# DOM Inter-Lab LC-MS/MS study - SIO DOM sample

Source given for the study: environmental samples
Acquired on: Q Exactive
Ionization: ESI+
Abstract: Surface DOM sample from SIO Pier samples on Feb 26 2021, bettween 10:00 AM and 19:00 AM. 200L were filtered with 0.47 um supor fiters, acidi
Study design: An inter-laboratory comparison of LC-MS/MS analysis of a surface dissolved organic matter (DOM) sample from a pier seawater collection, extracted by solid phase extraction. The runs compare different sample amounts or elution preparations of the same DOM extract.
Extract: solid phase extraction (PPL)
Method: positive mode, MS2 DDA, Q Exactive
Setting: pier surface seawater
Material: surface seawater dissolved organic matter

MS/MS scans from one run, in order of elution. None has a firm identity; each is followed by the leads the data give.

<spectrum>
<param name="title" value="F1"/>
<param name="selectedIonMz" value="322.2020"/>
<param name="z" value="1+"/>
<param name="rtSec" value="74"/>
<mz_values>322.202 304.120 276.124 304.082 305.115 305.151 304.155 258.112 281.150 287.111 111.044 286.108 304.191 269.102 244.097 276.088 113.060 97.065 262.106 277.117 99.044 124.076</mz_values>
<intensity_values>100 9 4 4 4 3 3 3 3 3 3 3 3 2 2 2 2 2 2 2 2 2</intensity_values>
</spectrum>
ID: Ion formula probably C18H28NO4+.

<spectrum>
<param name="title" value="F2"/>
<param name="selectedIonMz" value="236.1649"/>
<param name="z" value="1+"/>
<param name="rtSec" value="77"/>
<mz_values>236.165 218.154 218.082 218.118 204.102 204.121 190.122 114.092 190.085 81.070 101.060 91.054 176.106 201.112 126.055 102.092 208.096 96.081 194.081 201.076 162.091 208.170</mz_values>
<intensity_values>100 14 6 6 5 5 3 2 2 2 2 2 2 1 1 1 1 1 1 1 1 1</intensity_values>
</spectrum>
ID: The ion is C14H22NO2+.

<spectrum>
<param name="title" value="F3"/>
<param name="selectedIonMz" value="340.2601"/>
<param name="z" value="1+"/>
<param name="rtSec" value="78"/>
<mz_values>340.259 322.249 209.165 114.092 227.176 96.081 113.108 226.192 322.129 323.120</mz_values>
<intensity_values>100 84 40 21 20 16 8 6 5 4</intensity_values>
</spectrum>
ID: Tentatively O=C1CCCCCNC(=O)CCCCCNC(=O)CCCCCN1 (C18H33N3O3, [M+H]+).
Candidates, with the chance of each: 69% O=C1CCCCCNC(=O)CCCCCNC(=O)CCCCCN1 as [M+H]+ | 3% 6-[6-(6-aminohexanoylamino)hexanoylamino]hexanoic acid, NCCCCCC(=O)NCCCCCC(=O)NCCCCCC(=O)O as [M+H-H2O]+ | 28% none of these
Assigned peaks: 96.081 C6H10N+ | 113.108 C6H13N2+ | 114.092 C6H12NO+ | 209.165 C12H21N2O+ | 226.192 C12H24N3O+ | 227.176 C12H23N2O2+ | 322.249 C18H32N3O2+ | 340.259 C18H34N3O3+ precursor

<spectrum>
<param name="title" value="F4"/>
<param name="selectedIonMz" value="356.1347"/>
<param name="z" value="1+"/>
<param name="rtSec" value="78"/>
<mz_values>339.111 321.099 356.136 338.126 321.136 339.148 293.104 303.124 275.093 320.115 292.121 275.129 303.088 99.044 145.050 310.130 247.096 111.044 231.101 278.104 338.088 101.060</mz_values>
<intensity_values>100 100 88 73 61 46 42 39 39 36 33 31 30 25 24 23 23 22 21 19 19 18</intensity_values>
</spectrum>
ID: Ion formula probably C16H22NO8+.

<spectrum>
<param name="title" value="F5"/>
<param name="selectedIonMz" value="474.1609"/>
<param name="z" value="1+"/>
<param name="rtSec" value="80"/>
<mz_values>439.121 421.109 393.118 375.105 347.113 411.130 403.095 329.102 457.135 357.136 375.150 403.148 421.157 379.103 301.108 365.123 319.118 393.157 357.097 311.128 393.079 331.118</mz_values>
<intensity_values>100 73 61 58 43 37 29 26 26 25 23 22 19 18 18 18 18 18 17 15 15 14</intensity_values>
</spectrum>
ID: The ion is C20H28NO12+.
Assigned peaks: 301.108 C17H17O5+ | 311.128 C19H19O4+ | 319.118 C17H19O6+ | 329.102 C18H17O6+ | 331.118 C18H19O6+ | 347.113 C18H19O7+ | 357.097 C19H17O7+ | 365.123 C18H21O8+ | 379.103 C18H19O9+ | 393.118 C19H21O9+ | 403.148 C17H25NO10+• | 411.130 C19H23O10+ | 421.157 C17H27NO11+• | 457.135 C20H25O12+

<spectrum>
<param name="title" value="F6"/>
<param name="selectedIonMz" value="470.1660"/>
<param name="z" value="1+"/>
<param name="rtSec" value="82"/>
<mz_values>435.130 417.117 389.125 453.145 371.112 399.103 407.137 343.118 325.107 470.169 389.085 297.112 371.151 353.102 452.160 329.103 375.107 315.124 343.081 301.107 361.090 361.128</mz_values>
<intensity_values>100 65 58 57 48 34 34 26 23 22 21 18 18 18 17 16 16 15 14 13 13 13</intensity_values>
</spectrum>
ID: Ion formula probably C21H28NO11+.
Assigned peaks: 297.112 C18H17O4+ | 301.107 C17H17O5+ | 315.124 C18H19O5+ | 325.107 C19H17O5+ | 329.103 C18H17O6+ | 343.081 C18H15O7+ | 343.118 C19H19O6+ | 353.102 C20H17O6+ | 361.090 C18H17O8+ | 361.128 C19H21O7+ | 371.112 C20H19O7+ | 375.107 C19H19O8+ | 389.085 C19H17O9+ | 389.125 C20H21O8+ | 417.117 C21H21O9+ | 435.130 C21H23O10+ | 470.169 C21H28NO11+ precursor

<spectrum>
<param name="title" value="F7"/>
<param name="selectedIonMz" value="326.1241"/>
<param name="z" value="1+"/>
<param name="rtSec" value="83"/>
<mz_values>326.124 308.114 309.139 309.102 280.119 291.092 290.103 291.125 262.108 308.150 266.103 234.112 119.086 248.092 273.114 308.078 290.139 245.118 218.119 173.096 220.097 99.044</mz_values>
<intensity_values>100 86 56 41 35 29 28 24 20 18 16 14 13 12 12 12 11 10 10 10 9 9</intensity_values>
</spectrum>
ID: C15H20NO7+; most likely C15H19NO7 as [M+H]+. No structure assigned.
Assigned peaks: 99.044 C5H7O2+ | 119.086 C9H11+ | 173.096 C12H13O+ | 218.119 C13H16NO2+ | 220.097 C12H14NO3+ | 234.112 C13H16NO3+ | 248.092 C13H14NO4+ | 262.108 C14H16NO4+ | 266.103 C13H16NO5+ | 280.119 C14H18NO5+ | 290.103 C15H16NO5+ | 308.114 C15H18NO6+ | 326.124 C15H20NO7+ precursor

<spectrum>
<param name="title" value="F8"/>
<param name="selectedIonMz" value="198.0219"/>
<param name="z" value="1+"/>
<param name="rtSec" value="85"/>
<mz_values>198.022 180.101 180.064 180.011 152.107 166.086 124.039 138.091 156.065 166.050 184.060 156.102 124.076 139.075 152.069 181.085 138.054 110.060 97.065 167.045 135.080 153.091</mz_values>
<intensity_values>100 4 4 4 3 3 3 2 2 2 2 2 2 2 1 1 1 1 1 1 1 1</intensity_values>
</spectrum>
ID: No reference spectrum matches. No formula scored well. Losses from the precursor: H2O to 180.011. Small ions: 110.060 C6H8NO+.

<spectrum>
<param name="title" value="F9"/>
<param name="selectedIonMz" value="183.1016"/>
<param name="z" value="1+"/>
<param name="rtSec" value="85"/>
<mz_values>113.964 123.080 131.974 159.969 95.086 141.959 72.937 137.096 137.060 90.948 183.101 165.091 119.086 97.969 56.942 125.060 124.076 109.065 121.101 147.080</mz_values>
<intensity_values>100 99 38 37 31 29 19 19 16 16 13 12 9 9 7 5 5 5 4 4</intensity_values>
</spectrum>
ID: Ion formula probably C10H15O3+. This scan alone may not settle the call. Some main peaks are unassigned, so the spectrum may be mixed.

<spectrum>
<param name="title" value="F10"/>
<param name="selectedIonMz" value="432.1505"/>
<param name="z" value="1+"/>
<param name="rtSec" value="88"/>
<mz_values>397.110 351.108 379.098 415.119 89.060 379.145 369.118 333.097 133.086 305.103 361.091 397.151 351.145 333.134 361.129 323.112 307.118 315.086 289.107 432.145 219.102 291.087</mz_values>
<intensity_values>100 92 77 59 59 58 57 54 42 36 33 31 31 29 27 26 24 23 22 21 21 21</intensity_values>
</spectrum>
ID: C18H26NO11+; most likely C18H22O11 as [M+NH4]+. No structure assigned.
Assigned peaks: 89.060 C4H9O2+ | 133.086 C6H13O3+ | 219.102 C13H15O3+ | 289.107 C16H17O5+ | 291.087 C15H15O6+ | 305.103 C16H17O6+ | 307.118 C16H19O6+ | 315.086 C17H15O6+ | 323.112 C16H19O7+ | 333.097 C17H17O7+ | 351.108 C17H19O8+ | 361.091 C18H17O8+ | 369.118 C17H21O9+ | 432.145 C18H26NO11+ precursor

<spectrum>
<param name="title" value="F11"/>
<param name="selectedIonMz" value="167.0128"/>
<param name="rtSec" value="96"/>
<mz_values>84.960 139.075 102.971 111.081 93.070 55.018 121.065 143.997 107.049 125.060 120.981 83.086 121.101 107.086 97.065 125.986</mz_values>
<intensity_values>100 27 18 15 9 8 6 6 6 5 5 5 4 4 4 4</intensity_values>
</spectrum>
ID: Likely calcium adduct ion: CaC5H7N2O2+. This scan alone may not settle the call.

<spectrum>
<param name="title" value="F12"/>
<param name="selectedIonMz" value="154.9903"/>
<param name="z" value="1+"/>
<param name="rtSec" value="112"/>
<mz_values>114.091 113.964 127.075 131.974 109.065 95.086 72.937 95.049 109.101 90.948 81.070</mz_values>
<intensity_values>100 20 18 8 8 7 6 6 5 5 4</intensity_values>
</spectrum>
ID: Likely iron adduct ion: FeC4H7N2O+. This scan alone may not settle the call.

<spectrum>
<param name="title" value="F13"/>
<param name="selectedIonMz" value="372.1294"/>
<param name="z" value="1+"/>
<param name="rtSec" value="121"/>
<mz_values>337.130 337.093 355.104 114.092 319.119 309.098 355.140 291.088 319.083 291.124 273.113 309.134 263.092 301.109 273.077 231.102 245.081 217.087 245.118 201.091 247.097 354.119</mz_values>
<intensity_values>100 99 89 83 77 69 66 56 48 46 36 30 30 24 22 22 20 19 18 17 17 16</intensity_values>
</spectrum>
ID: The ion is C16H22NO9+.
Assigned peaks: 201.091 C13H13O2+ | 217.087 C13H13O3+ | 231.102 C14H15O3+ | 245.081 C14H13O4+ | 245.118 C15H17O3+ | 247.097 C14H15O4+ | 263.092 C14H15O5+ | 273.077 C15H13O5+ | 291.088 C15H15O6+ | 309.098 C15H17O7+ | 319.083 C16H15O7+ | 337.093 C16H17O8+ | 354.119 C16H20NO8+ | 355.104 C16H19O9+

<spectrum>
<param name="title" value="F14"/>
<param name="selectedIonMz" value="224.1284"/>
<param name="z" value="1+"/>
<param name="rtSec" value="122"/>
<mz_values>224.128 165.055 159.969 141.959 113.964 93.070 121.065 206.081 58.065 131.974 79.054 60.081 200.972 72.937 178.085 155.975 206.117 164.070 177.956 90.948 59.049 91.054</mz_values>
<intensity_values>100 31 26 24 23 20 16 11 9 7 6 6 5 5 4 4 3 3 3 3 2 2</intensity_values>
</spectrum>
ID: The ion is C12H18NO3+.

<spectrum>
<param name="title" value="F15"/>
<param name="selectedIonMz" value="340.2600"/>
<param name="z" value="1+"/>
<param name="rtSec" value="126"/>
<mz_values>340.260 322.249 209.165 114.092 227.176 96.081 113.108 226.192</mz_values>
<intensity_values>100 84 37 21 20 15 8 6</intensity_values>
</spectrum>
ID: Likely O=C1CCCCCNC(=O)CCCCCNC(=O)CCCCCN1 (C18H33N3O3, [M+H]+).
Candidates for C18H33N3O3 [M+H]+, with the chance of each: 75% O=C1CCCCCNC(=O)CCCCCNC(=O)CCCCCN1 | 25% none of these
Assigned peaks: 96.081 C6H10N+ | 113.108 C6H13N2+ | 114.092 C6H12NO+ | 209.165 C12H21N2O+ | 226.192 C12H24N3O+ | 227.176 C12H23N2O2+ | 322.249 C18H32N3O2+ | 340.260 C18H34N3O3+ precursor

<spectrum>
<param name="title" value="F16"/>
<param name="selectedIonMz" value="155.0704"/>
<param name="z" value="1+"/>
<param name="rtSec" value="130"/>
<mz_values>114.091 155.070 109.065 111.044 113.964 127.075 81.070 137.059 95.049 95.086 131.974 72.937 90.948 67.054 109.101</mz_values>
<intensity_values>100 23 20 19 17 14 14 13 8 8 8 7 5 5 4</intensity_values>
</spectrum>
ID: The ion is C8H11O3+. Some main peaks are unassigned, so the spectrum may be mixed.

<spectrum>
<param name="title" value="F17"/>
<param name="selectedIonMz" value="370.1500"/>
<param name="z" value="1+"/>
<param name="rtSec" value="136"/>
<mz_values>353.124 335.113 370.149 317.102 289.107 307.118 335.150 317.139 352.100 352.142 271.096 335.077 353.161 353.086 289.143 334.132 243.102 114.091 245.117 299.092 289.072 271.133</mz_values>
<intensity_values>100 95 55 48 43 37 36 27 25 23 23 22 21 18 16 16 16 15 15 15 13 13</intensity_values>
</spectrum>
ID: C17H24NO8+; most likely C17H20O8 as [M+NH4]+. No structure assigned.
Assigned peaks: 243.102 C15H15O3+ | 245.117 C15H17O3+ | 271.096 C16H15O4+ | 289.072 C15H13O6+ | 289.107 C16H17O5+ | 299.092 C17H15O5+ | 307.118 C16H19O6+ | 317.102 C17H17O6+ | 335.113 C17H19O7+ | 353.124 C17H21O8+ | 370.149 C17H24NO8+ precursor

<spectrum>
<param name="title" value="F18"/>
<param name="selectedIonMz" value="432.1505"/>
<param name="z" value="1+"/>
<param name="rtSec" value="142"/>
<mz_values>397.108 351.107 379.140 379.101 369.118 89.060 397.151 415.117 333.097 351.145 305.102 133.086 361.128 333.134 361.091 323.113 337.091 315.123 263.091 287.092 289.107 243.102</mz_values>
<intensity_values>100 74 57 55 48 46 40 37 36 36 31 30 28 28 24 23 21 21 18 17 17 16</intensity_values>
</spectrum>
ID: C18H26NO11+; most likely C18H22O11 as [M+NH4]+. No structure assigned.
Assigned peaks: 89.060 C4H9O2+ | 133.086 C6H13O3+ | 243.102 C15H15O3+ | 263.091 C14H15O5+ | 287.092 C16H15O5+ | 289.107 C16H17O5+ | 305.102 C16H17O6+ | 323.113 C16H19O7+ | 333.097 C17H17O7+ | 337.091 C16H17O8+ | 351.107 C17H19O8+ | 361.091 C18H17O8+ | 369.118 C17H21O9+ | 379.101 C18H19O9+

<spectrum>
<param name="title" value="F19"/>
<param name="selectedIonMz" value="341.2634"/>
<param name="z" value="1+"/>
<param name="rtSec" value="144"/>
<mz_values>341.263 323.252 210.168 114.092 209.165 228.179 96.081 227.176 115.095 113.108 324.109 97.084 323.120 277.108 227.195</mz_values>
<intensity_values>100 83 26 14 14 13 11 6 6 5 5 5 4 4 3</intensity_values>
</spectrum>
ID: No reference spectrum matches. No formula scored well. Losses from the precursor: H2O to 323.252. Small ions: 114.092 C6H12NO+, 113.108 C6H13N2+, 96.081 C6H10N+.

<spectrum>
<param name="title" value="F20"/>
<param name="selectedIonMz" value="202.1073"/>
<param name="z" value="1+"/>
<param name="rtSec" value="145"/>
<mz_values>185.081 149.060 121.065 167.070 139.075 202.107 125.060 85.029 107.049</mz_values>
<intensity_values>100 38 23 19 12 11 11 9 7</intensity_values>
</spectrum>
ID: C9H16NO4+; most likely C9H12O4 as [M+NH4]+. No structure assigned.
Candidates for C9H12O4 [M+NH4]+, with the chance of each: 16% O=C1CCC(CC2CCC(=O)O2)O1 (in silico) | 3% 2-methylidene-4-(5-oxooxolan-2-yl)butanoic acid, C=C(CCC1CCC(=O)O1)C(=O)O | 81% none of these
Assigned peaks: 85.029 C4H5O2+ | 107.049 C7H7O+ | 121.065 C8H9O+ | 125.060 C7H9O2+ | 139.075 C8H11O2+ | 149.060 C9H9O2+ | 167.070 C9H11O3+ | 185.081 C9H13O4+ | 202.107 C9H16NO4+ precursor

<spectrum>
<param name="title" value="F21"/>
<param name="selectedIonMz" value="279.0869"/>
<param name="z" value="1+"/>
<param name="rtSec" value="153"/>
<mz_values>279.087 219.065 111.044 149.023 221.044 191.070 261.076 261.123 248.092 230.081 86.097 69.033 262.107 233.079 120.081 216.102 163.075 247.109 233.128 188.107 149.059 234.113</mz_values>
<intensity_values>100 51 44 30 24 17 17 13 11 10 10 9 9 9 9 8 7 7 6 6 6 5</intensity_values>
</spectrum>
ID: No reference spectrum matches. No formula scored well. Losses from the precursor: H2O to 261.076, C2H4O2 to 219.065. Small ions: 120.081 C8H10N+, 111.044 C6H7O2+, 86.097 C5H12N+.

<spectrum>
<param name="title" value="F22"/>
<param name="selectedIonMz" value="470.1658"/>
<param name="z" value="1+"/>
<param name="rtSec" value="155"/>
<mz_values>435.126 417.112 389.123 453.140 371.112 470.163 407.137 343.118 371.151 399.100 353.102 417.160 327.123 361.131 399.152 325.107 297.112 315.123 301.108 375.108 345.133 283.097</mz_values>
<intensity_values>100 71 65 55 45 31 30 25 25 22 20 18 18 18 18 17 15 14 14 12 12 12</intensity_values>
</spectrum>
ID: Ion formula probably C21H28NO11+.
Assigned peaks: 297.112 C18H17O4+ | 301.108 C17H17O5+ | 315.123 C18H19O5+ | 325.107 C19H17O5+ | 327.123 C19H19O5+ | 343.118 C19H19O6+ | 345.133 C19H21O6+ | 353.102 C20H17O6+ | 371.112 C20H19O7+ | 375.108 C19H19O8+ | 389.123 C20H21O8+ | 399.152 C18H25NO9+• | 453.140 C21H25O11+ | 470.163 C21H28NO11+ precursor
